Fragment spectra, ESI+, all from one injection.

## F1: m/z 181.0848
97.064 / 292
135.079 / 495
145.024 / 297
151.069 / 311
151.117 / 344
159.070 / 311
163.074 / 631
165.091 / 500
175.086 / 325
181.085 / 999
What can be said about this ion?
Ion formula C10H13O3+; adduct and structure open. This scan alone may not settle the call. Retention time: 234 s.

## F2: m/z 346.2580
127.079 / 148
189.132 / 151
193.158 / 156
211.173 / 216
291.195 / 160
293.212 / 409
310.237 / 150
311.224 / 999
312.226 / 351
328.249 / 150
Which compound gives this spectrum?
Ion formula probably C18H36NO5+. This scan alone may not settle the call. Retention time: 235 s.
Fragment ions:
- 293.212 C18H29O3+
- 310.237 C18H32NO3+
- 311.224 C18H31O4+
- 328.249 C18H34NO4+

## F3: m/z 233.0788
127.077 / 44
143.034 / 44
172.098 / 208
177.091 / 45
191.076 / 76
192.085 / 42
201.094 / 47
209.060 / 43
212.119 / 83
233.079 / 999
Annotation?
Ion formula probably C11H14NaO4+. Another ion of the same compound would help confirm this. Retention time: 236 s.

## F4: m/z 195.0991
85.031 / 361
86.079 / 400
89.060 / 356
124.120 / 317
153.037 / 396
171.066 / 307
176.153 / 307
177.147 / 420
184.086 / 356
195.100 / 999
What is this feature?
Ion formula C9H16NaO3+; adduct and structure open. Another ion of the same compound would help confirm this. Much of the strong signal is not assigned to this ion. Retention time: 237 s.

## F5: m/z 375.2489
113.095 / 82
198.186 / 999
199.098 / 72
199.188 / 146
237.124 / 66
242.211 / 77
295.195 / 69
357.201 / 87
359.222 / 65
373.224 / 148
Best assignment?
Ion formula probably C18H35N2O6+. Retention time: 238 s.
Ranked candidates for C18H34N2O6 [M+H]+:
- CCCCCCCCCC(=O)NCCN(CCOCC(=O)O)CC(=O)O, p=45%
- something else, p=55%
Fragment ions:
- 113.095 C7H13O+
- 198.186 C12H24NO+
- 199.098 C10H15O4+
- 242.211 C14H28NO2+

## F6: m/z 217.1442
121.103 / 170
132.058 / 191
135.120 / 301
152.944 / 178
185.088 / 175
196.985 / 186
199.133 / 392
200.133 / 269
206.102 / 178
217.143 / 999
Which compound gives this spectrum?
Ion formula probably C11H21O4+. Much of the strong signal is not assigned to this ion. Retention time: 239 s.

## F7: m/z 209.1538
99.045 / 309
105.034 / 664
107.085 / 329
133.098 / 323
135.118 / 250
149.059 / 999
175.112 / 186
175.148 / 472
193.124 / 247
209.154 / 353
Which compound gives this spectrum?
Ion formula C13H21O2+; adduct and structure open. Retention time: 240 s.
Ranked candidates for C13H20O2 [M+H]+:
- CC(=O)C=CC12OC1(C)CCCC2(C)C, p=46%
- Carvyl propionate, C=C(C)C1CC=C(C)C(OC(=O)CC)C1, p=6%
- Nectriatone C, CC(=O)C=CC1(C)C(C)CCC(=O)C1C, p=4%
- something else, p=44%
Fragment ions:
- 99.045 C5H7O2+
- 105.034 C7H5O+
- 107.085 C8H11+
- 135.118 C10H15+
- 175.112 C12H15O+
- 193.124 C12H17O2+
- 209.154 C13H21O2+ (precursor)

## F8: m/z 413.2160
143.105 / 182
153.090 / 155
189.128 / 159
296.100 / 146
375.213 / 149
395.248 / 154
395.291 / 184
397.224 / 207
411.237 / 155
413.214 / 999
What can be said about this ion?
Ion formula C19H34NaO8+; adduct and structure open. Another ion of the same compound would help confirm this. Much of the strong signal is not assigned to this ion. Retention time: 242 s.

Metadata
Source: Homo sapiens
Mass spectrometer: maXis (Bruker Daltonics maXis series)
Preparation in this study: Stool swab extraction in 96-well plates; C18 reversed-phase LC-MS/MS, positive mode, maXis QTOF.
Material: human stool
Study: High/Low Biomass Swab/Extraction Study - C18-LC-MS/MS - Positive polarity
Tags: HighBiomass, LowBiomass
